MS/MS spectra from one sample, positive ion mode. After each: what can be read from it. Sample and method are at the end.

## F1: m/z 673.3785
673.378 100 C32H58NaO13+ (precursor)
409.256 53
287.109 16 C11H20NaO7+
410.261 10
427.266 5
288.114 3
411.267 2
428.271 2
167.029 1
269.102 1
Annotation?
Likely formula C32H58O13 ([M+Na]+, ion C32H58NaO13+). (p = 0.76). tR 7.8 min.

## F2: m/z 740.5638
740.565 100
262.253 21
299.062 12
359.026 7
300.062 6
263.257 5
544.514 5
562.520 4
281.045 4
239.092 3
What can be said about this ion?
Ion formula C40H79NNaO9+; adduct and structure open. This ion alone may not settle the call. tR 10.5 min.

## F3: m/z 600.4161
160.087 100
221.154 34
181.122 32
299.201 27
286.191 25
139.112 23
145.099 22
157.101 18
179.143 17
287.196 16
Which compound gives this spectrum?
Low-mass fragments fit 157.101 C12H13+, 139.112 C9H15O+. tR 9.3 min.

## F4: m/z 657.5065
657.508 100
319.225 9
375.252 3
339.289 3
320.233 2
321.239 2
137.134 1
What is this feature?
Candidate ion formulas, none certain: C41H69O6+ (score 0.25, explains 90%). tR 11.1 min.

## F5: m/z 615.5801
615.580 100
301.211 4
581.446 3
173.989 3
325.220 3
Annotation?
Best ion formula, uncertain: C38H76N2NaO2+. This scan alone may not settle the call. tR 11.9 min.

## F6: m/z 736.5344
736.534 100 C40H75NNaO9+ (precursor)
554.514 1 C34H68NO4+
573.453 1
282.280 1
482.311 1 C26H44NO7+
Identity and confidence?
Best ion formula, uncertain: C40H75NNaO9+. This scan alone may not settle the call. (p = 0.73). tR 9.9 min.

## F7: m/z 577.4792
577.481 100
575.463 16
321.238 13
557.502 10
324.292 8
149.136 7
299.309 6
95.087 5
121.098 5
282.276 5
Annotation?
Best ion formula, uncertain: C34H66NaO5+. This ion alone may not settle the call. tR 10.8 min.

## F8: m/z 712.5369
260.237 100 C18H30N+
532.471 25 C34H62NO3+
514.463 20
261.240 19
278.249 19
248.236 16 C17H30N+
262.249 15
231.210 11 C17H27+
533.475 11
502.466 8
Which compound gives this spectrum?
A weak lead: HexCer 34:3;O3, C40H73NO9, [M+H]+. (p = 0.59). tR 9.6 min.

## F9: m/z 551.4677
515.446 100
263.238 77
95.086 54 C7H11+
497.434 50 C34H57O2+ loss of 3 H2O
109.100 49 C8H13+
516.451 45
135.116 43 C10H15+
235.205 37 C16H27O+
217.194 36 C16H25+
123.116 36 C9H15+
What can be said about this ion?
Best ion formula, uncertain: C34H63O5+. (p = 0.80). tR 9.9 min.

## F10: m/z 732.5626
552.500 100
570.509 44 C34H68NO5+
280.262 37 C18H34NO+
553.503 33
262.252 24 C18H32N+
298.274 22 C18H36NO2+
534.491 20
571.513 13
263.236 11 C18H31O+
272.257 10 C16H34NO2+
Identity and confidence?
Ion formula C40H78NO10+; adduct and structure open. (p = 0.99). tR 9.6 min.

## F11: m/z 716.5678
536.504 100
537.508 36
282.279 26 C18H36NO+
554.514 25 C34H68NO4+
264.268 13 C18H34N+
272.258 12 C16H34NO2+
555.518 9
538.511 7
518.493 7 C34H64NO2+
283.282 5
Best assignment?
Ion formula C40H78NO9+; adduct and structure open. (p = 0.99). tR 10.1 min.

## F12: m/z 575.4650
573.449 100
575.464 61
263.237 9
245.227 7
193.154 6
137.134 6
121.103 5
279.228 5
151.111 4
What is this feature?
Best ion formula, uncertain: C36H63O5+. This scan alone may not settle the call. tR 10.4 min.

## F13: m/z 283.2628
135.116 100 C10H15+
107.085 75 C8H11+
83.085 65 C6H11+
121.100 64 C9H13+
93.069 63 C7H9+
149.131 63
97.101 61 C7H13+
95.085 60 C7H11+
109.101 41 C8H13+
163.147 36
Identity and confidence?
Likely formula C18H34O2 ([M+H]+, ion C18H35O2+). Class: Fatty Acyls. (p = 0.86). tR 9.0 min.

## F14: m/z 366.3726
284.295 100 C18H38NO+ loss of C6H10
366.373 27 C24H48NO+ (precursor)
285.298 19
242.249 4
116.106 3
102.090 2
What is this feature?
Likely N-cyclohexyloctadecanamide, CCCCCCCCCCCCCCCCCC(=O)NC1CCCCC1 or a close isomer (C24H47NO, [M+H]+). Class: Fatty Acyls. (p = 0.78). tR 10.2 min.
Possible structures for C24H47NO [M+H]+ (probability): N-cyclohexyloctadecanamide, CCCCCCCCCCCCCCCCCC(=O)NC1CCCCC1 (0.78); other (0.22)

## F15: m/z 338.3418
135.116 100 C10H15+
97.101 98 C7H13+
338.341 91 C22H44NO+ (precursor)
83.086 88 C6H11+
114.091 68 C6H12NO+
149.132 67 C11H17+
121.101 66 C9H13+
95.085 58 C7H11+
100.076 58 C5H10NO+
107.084 56 C8H11+
Which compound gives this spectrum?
Likely formula C22H43NO ([M+H]+, ion C22H44NO+). (p = 0.97). tR 9.7 min.

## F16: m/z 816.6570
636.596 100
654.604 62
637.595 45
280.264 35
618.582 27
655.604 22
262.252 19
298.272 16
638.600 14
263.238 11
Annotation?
Ion formula C46H90NO10+; adduct and structure open. This scan alone may not settle the call. tR 11.3 min.

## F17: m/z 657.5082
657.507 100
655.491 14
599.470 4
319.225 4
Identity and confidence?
Best ion formula, uncertain: C39H70NaO6+. This scan alone may not settle the call. tR 10.8 min.

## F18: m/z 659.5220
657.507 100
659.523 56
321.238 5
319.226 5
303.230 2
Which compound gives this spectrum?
Ion formula C39H72NaO6+; adduct and structure open. This scan alone may not settle the call. tR 11.1 min.

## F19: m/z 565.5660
282.278 100 C18H36NO+
310.310 87 C20H40NO+
327.338 30
299.307 25
311.312 21
281.295 19 C18H37N2+
309.326 19 C20H41N2+
265.252 15 C18H33O+
563.428 15
283.280 14
Identity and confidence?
Likely N-[2-(hexadecanoylamino)ethyl]octadecanamide, CCCCCCCCCCCCCCCCCC(=O)NCCNC(=O)CCCCCCCCCCCCCCC or a close isomer (C36H72N2O2, [M+H]+). This scan alone may not settle the call. (p = 0.73). tR 9.0 min.
Possible structures for C36H72N2O2 [M+H]+ (probability): N-[2-(hexadecanoylamino)ethyl]octadecanamide, CCCCCCCCCCCCCCCCCC(=O)NCCNC(=O)CCCCCCCCCCCCCCC (0.73); other (0.27)

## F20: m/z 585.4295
109.100 100 C8H13+
145.100 57 C11H13+
133.100 39 C10H13+
221.152 37 C14H21O2+
157.101 36 C12H13+
159.116 34 C12H15+
119.085 33 C9H11+
504.358 33 C34H48O3+•
171.116 29 C13H15+
175.148 27 C13H19+
Which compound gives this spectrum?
Likely formula C40H56O3 ([M+H]+, ion C40H57O3+). (p = 0.80). tR 9.4 min.
Possible structures for C40H56O3 [M+H]+ (probability): Antheraxanthin, CC(C=CC=C(C)C=CC1=C(C)CC(O)CC1(C)C)=CC=CC=C(C)C=CC=C(C)C=CC12OC1(C)CC(O)CC2(C)C (0.24); capsanthin, CC(C=CC=C(C)C=CC(=O)C1(C)CC(O)CC1(C)C)=CC=CC=C(C)C=CC=C(C)C=CC1=C(C)CC(O)CC1(C)C (0.21); CC(=O)CCCC(C)(C)C(=O)C=CC(C)=CC=CC(C)=CC=CC=C(C)C=CC=C(C)C=CC12OC1(C)CCCC2(C)C (0.04); other (0.51)

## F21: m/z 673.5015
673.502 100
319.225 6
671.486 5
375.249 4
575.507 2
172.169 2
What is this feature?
Best ion formula, uncertain: C39H70NaO7+. This scan alone may not settle the call. tR 10.0 min.

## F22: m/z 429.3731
165.091 100 C10H13O2+
191.106 18 C12H15O2+
177.092 17
205.120 17 C13H17O2+
163.112 14 C11H15O+
164.083 11 C10H12O2+•
429.370 11 C29H49O2+ (precursor)
166.094 9
149.096 7 C10H13O+
219.137 6 C14H19O2+
What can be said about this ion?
Likely formula C29H48O2 ([M+H]+, ion C29H49O2+). Class: Prenol lipids. (p = 0.73). tR 11.1 min.
Possible structures for C29H48O2 [M+H]+ (probability): C=C(C)CCCC(C)CCCC(C)CCCC1(C)CCc2c(C)c(O)c(C)c(C)c2O1 (0.30); C=C(C)C(CCC(C)CCCC(C)C)CCC1(C)CCc2c(C)c(O)c(C)c(C)c2O1 (0.03); other (0.67)

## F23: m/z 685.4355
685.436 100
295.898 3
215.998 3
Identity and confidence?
Ion formula C42H63NaO4P+; adduct and structure open. This ion alone may not settle the call. tR 11.8 min.

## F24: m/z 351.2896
351.289 100 C22H39O3+ (precursor)
333.278 32 C22H37O2+ loss of H2O
167.143 17 C11H19O+
95.085 14 C7H11+
179.143 12 C12H19O+
107.086 10
334.285 9 C22H38O2+•
93.070 8 C7H9+
281.211 8 C17H29O3+ loss of C5H10
109.101 8 C8H13+
What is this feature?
Tentatively 3,4-Dimethyl-5-pentyl-2-furanundecanoic acid, CCCCCc1oc(CCCCCCCCCCC(=O)O)c(C)c1C or a related isomer (C22H38O3, [M+H]+). (p = 0.52). tR 9.2 min.
Possible structures for C22H38O3 [M+H]+ (probability): 3,4-Dimethyl-5-pentyl-2-furanundecanoic acid, CCCCCc1oc(CCCCCCCCCCC(=O)O)c(C)c1C (0.41); 11-(5-hexyl-4-methylfuran-2-yl)undecanoic acid, CCCCCCc1oc(CCCCCCCCCCC(=O)O)cc1C (0.04); other (0.55)

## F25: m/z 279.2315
95.085 100 C7H11+
81.070 68 C6H9+
109.100 61 C8H13+
123.116 29 C9H15+
121.099 18
93.069 14 C7H9+
107.088 14
67.054 13 C5H7+
131.085 13 C10H11+
135.117 13 C10H15+
Identity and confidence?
Probably FA 18:3, C18H30O2, as [M+H]+. (p = 0.82). tR 8.2 min.

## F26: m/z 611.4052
273.112 100 C16H17O4+
271.096 96 C16H15O4+
259.096 35 C15H15O4+
272.100 17
274.115 16
442.259 12 C26H36NO5+
609.472 9
260.099 6
241.085 5 C15H13O3+
443.261 4
What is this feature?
Likely 6'',7''-dihydro-5',5'''-dicapsaicin, COc1cc(CNC(=O)CCCCC=CC(C)C)cc(-c2cc(CNC(=O)CCCCCCC(C)C)cc(OC)c2O)c1O (C36H54N2O6, [M+H]+). (p = 0.72). tR 7.8 min.
Possible structures for C36H54N2O6 [M+H]+ (probability): 6'',7''-dihydro-5',5'''-dicapsaicin, COc1cc(CNC(=O)CCCCC=CC(C)C)cc(-c2cc(CNC(=O)CCCCCCC(C)C)cc(OC)c2O)c1O (0.72); other (0.28)

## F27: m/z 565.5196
265.252 100 C18H33O+
310.312 76
282.279 76
247.241 51 C18H31+
135.116 26 C10H15+
299.307 24
121.100 23 C9H13+
97.101 23 C7H13+
153.127 22 C10H17O+
266.257 22
Identity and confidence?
Best ion formula, uncertain: C36H69O4+. Class: Fatty Acyls. (p = 0.79). tR 9.1 min.

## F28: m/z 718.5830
538.520 100 C34H68NO3+
539.522 43
556.531 31
284.296 27
266.281 21
272.260 18
557.536 12
520.513 9
540.527 7
302.304 5 C18H40NO2+
Best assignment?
Probably HexCer 34:0;O3, C40H79NO9, as [M+H]+. (p = 0.77). tR 10.5 min.

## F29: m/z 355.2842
263.237 100 C18H31O+ loss of C3H8O3
95.085 87 C7H11+
109.101 74 C8H13+
245.225 68 C18H29+
81.070 48 C6H9+
133.101 40 C10H13+
123.116 40 C9H15+
161.131 36 C12H17+
121.100 36 C9H13+
163.148 35 C12H19+
What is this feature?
Likely formula C21H38O4 ([M+H]+, ion C21H39O4+). (p = 0.95). tR 8.1 min.

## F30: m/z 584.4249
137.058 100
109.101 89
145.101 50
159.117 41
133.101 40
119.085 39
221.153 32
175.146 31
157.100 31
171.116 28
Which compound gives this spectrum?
Low-mass fragments fit 171.116 C13H15+, 157.100 C12H13+, 145.101 C11H13+, 133.101 C10H13+, 119.085 C9H11+, 109.101 C8H13+. tR 9.4 min.

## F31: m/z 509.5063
254.247 100 C16H32NO+
282.279 83 C18H36NO+
310.311 19 C20H40NO+
283.279 19
281.296 17
255.251 16
299.306 14
226.214 13
271.275 11
253.262 10 C16H33N2+
Identity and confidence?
Tentatively N-[2-(tetradecanoylamino)ethyl]hexadecanamide, CCCCCCCCCCCCCCCC(=O)NCCNC(=O)CCCCCCCCCCCCC or a related isomer (C32H64N2O2, [M+H]+). This scan alone may not settle the call. (p = 0.50). tR 11.2 min.
Possible structures for C32H64N2O2 [M+H]+ (probability): N-[2-(tetradecanoylamino)ethyl]hexadecanamide, CCCCCCCCCCCCCCCC(=O)NCCNC(=O)CCCCCCCCCCCCC (0.50); other (0.50)

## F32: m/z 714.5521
262.253 100 C18H32N+
516.478 23
263.256 21
534.488 18 C34H64NO3+
280.263 13 C18H34NO+
250.253 11 C17H32N+
517.481 9
696.543 7
535.491 6
504.478 6
Identity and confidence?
A weak lead: HexCer 34:2;O3, C40H75NO9, [M+H]+. (p = 0.53). tR 9.9 min.

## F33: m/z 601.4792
601.481 100 C36H66NaO5+ (precursor)
321.240 16
599.467 8
345.237 8 C20H34NaO3+
598.453 5
322.241 4
341.206 2
342.216 2
323.254 2 C18H36NaO3+
343.222 2 C20H32NaO3+
Which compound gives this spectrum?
Best ion formula, uncertain: C36H66NaO5+. This scan alone may not settle the call. (p = 0.73). tR 10.3 min.

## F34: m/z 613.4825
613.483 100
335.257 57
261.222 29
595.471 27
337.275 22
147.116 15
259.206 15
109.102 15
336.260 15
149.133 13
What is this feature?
Likely formula C39H64O5 ([M+H]+, ion C39H65O5+). tR 9.6 min.

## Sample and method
Source given for the study: food metagenome
Instrument: maXis
Extract: ethanol
Material: food and beverage
Method: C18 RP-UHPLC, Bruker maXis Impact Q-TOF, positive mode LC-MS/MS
Dataset: Global Foodomics dataset 3500
Tags: food
